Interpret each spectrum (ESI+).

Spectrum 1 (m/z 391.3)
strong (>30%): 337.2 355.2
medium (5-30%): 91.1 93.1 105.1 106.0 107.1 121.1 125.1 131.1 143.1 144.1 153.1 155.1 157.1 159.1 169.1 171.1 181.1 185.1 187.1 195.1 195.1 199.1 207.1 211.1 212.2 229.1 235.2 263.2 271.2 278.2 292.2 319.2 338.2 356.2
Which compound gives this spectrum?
Ion C23H35O5+, likely [M+H]+ of C23H34O5; structure open. Observed at 2.6 min.
Chance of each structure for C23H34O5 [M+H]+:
Gitoxigenin, CC12CCC(O)CC1CCC1C2CCC2(C)C(C3=CC(=O)OC3)C(O)CC12O, p=0.22
Sarmentogenin, CC12CCC(O)CC1CCC1C2C(O)CC2(C)C(C3=CC(=O)OC3)CCC12O, p=0.10
other, p=0.68

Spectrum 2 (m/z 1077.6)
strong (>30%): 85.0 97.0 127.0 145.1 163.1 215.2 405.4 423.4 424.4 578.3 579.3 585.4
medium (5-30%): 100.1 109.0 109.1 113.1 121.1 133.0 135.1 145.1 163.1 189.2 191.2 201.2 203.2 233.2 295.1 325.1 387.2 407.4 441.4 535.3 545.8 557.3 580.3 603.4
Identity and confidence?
Likely CC1(C)CCC2(COC3OC(CO)C(O)C(O)C3O)C(O)CC3(C)C(=CCC4C5(C)CCC(OC6OC(COC7OC(COC8OCC(O)C(O)C8O)C(O)C(O)C7O)C(O)C(O)C6O)C(C)(C)C5CCC43C)C2C1 or a close isomer (C53H88O22, [M+H]+). Observed at 2.6 min.
Chance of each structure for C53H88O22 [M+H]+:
CC1(C)CCC2(COC3OC(CO)C(O)C(O)C3O)C(O)CC3(C)C(=CCC4C5(C)CCC(OC6OC(COC7OC(COC8OCC(O)C(O)C8O)C(O)C(O)C7O)C(O)C(O)C6O)C(C)(C)C5CCC43C)C2C1, p=0.25
CC1(C)CCC2(CO)C(OC3OC(CO)C(O)C(O)C3O)CC3(C)C(=CCC4C5(C)CCC(OC6OC(COC7OC(COC8OCC(O)C(O)C8O)C(O)C(O)C7O)C(O)C(O)C6O)C(C)(C)C5CCC43C)C2C1, p=0.03
other, p=0.72

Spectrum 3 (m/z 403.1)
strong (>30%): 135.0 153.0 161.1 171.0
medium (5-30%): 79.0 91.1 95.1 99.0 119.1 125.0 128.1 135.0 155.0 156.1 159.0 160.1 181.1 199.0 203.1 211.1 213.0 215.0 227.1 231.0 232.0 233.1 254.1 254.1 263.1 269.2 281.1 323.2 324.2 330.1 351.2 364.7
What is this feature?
Best ion formula, uncertain: C22H19N4O4+. This scan alone may not settle the call. Observed at 2.8 min.

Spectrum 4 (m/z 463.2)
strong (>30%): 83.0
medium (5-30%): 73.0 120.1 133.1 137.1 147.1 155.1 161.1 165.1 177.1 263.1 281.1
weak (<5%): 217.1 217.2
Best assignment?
Best ion formula, uncertain: C25H35O8+. Another ion of the same compound would help confirm this. Observed at 3.9 min.

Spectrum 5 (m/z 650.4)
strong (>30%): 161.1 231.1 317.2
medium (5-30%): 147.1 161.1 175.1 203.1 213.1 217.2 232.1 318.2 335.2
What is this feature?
Ion C38H52NO8+, likely [2M+NH4]+ of C19H24O4; structure open. Another ion of the same compound would help confirm this. Observed at 3.9 min.

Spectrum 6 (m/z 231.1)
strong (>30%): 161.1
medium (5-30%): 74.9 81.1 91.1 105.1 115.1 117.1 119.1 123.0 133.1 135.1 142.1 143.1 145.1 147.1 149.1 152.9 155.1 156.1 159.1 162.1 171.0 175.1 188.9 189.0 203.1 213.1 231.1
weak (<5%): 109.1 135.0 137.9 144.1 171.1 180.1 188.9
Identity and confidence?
Best ion formula, uncertain: C15H19O2+. Observed at 3.9 min.

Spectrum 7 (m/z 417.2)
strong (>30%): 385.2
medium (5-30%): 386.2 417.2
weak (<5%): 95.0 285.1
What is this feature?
Ion C22H34NaO6+, likely [M+Na]+ of C22H34O6; structure open. This scan alone may not settle the call. Observed at 4.0 min.

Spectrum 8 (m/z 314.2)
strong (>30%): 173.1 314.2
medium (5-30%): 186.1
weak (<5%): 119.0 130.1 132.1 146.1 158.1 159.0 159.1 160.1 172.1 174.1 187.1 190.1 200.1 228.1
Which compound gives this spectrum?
Likely 1-methyl-2-undecylquinolin-4-one, CCCCCCCCCCCc1cc(=O)c2ccccc2n1C or a close isomer (C21H31NO, [M+H]+). Observed at 4.2 min.
Chance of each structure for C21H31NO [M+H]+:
1-methyl-2-undecylquinolin-4-one, CCCCCCCCCCCc1cc(=O)c2ccccc2n1C, p=0.43
other, p=0.57

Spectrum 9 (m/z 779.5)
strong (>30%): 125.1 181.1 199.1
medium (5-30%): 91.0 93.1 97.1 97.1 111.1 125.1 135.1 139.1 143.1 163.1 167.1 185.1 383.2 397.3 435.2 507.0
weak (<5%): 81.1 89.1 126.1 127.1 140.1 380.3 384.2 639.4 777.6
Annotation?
[M+H]+ of C43H70O12; a weak lead is CCC1CC2CCC(O2)C(C)C(=O)OC(C)CC2CCC(O2)C(C)C(=O)OC(C(C)C)CC2CCC(O2)C(C)C(=O)OC(C)CC2CCC(O2)C(C)C(=O)O1 or something close to it. Observed at 5.3 min.
Chance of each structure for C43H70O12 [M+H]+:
Trinactin, CCC1CC2CCC(O2)C(C)C(=O)OC(CC)CC2CCC(O2)C(C)C(=O)OC(CC)CC2CCC(O2)C(C)C(=O)OC(C)CC2CCC(O2)C(C)C(=O)O1, p=0.30
CCC1CC2CCC(O2)C(C)C(=O)OC(C)CC2CCC(O2)C(C)C(=O)OC(C(C)C)CC2CCC(O2)C(C)C(=O)OC(C)CC2CCC(O2)C(C)C(=O)O1, p=0.30
other, p=0.40

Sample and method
Mass spectrometer: Maxis II HD Bruker q-TOF
Sample: run type: standard
Project: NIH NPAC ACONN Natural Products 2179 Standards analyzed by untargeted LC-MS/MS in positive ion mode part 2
Keywords: Standards, Natural Products, NIH, Spectral libraries, Pure compounds
Repository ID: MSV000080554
